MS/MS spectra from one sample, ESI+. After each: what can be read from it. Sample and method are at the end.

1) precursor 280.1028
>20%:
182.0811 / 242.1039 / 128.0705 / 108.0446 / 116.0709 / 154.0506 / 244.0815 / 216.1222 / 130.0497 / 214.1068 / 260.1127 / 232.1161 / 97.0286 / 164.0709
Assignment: Tentative composition C10H18NO8+. This spectrum alone may not be enough to confirm it. It comes off at 21 s.
Peak formulas, by exact mass: 244.0815 C10H14NO6+; 182.0811 C9H12NO3+; 164.0709 C9H10NO2+; 154.0506 C7H8NO3+; 130.0497 C5H8NO3+; 128.0705 C6H10NO2+; 116.0709 C5H10NO2+; 108.0446 C6H6NO+; 97.0286 C5H5O2+

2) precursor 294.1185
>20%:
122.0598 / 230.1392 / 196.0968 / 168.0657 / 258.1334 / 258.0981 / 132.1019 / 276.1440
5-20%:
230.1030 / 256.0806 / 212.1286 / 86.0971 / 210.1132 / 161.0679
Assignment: Tentative composition C11H20NO8+. It comes off at 25 s.
Peak formulas, by exact mass: 230.1030 C10H16NO5+; 196.0968 C10H14NO3+; 168.0657 C8H10NO3+; 132.1019 C6H14NO2+; 122.0598 C7H8NO+; 86.0971 C5H12N+

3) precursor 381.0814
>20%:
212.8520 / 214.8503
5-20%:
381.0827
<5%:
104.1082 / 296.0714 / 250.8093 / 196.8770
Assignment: Likely inorganic or metal-containing ion. It comes off at 14 s.

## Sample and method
Source given for the study: food metagenome
MS platform: maXis
Material: food and beverage
Extract: ethanol
Method: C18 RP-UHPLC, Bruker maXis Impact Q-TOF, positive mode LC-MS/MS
Dataset: Global Foodomics dataset 3500
